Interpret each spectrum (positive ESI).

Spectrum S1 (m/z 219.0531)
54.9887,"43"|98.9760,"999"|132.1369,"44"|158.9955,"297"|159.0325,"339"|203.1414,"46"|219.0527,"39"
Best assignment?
Likely metal adduct ion. (p = 0.60). tR 17.8 min.

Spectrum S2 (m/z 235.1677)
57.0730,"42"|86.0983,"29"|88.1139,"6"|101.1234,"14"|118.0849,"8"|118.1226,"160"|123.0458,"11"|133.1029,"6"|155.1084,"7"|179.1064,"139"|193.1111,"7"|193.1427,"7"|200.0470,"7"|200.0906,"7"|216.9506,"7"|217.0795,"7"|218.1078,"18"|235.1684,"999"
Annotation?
Neutral losses: C4H8 to 179.1064. No formula scored well. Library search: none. tR 17.8 min.

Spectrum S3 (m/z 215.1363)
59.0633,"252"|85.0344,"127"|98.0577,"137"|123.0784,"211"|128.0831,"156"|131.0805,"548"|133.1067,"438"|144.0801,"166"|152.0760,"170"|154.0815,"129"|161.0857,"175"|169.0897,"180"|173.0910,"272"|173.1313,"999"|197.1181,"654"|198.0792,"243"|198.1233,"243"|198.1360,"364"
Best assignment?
Small ions: 131.0805 C5H11N2O2+. No formula scored well. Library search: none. tR 17.8 min.

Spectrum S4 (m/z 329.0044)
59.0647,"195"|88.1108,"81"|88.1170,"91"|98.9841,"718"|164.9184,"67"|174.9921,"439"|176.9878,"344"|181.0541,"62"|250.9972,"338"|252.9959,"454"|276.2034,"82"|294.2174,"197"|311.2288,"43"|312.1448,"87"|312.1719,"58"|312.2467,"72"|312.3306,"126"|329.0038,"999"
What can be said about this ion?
No formula scored well. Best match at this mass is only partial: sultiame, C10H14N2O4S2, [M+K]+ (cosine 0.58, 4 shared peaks). tR 17.9 min.

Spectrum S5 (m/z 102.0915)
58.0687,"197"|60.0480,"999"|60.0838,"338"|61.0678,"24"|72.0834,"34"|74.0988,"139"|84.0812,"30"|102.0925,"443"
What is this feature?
Tentative composition C5H12NO+. tR 17.9 min.

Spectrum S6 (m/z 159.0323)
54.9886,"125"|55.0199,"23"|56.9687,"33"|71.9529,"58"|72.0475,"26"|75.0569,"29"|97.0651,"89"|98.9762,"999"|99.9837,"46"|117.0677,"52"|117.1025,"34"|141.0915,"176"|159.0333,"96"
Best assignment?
No formula scored well. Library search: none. tR 18.0 min.

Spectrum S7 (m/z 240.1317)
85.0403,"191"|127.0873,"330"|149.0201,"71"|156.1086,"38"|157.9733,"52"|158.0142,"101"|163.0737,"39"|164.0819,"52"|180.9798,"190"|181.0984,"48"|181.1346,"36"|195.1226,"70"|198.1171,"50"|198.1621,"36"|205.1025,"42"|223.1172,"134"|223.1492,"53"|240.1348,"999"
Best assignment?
Small ions: 127.0873 C6H11N2O+, 85.0403 C3H5N2O+. No formula scored well. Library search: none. tR 18.0 min.

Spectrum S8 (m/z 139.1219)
56.0513,"51"|77.0394,"26"|79.0575,"21"|91.0540,"12"|94.0629,"23"|95.0631,"41"|96.0810,"47" <C6H10N+ loss of C2H5N>|97.0359,"54"|97.0768,"396" <C5H9N2+ loss of C3H6>|97.9945,"12"|109.0764,"74" <C6H9N2+ loss of C2H6>|110.0862,"38"|111.0798,"13"|121.0417,"20"|122.0887,"13"|122.0994,"30"|123.0900,"23"|139.1230,"999" <C8H15N2+ (precursor)>
Identity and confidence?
Tentative composition C8H15N2+. This spectrum alone may not be enough to confirm it. (p = 0.75). tR 18.0 min.

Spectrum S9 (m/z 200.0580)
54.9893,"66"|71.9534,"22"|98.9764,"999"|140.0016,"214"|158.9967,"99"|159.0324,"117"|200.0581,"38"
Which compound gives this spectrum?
Likely calcium adduct ion: CaC7H14NO3+. (p = 0.58). tR 18.1 min.

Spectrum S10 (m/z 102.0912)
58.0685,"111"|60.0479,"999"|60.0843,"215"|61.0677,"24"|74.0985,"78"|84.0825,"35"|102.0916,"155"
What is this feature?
Tentative composition C5H12NO+. tR 19.2 min.

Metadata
Organism or sample type: Homo sapiens
Study design: Glioblastoma stem-like cells (GSC 8-11) were transduced with lentiviral shRNA against ACADM (two hairpins) or a scrambled control to see how lipid levels change when ACADM is knocked down. Each sample was split into four replicates for lipidomics.
Run details: strain: GSC 8-11; material: cultured cells; genotype: ACADM knockdown (shACADM6)
Title: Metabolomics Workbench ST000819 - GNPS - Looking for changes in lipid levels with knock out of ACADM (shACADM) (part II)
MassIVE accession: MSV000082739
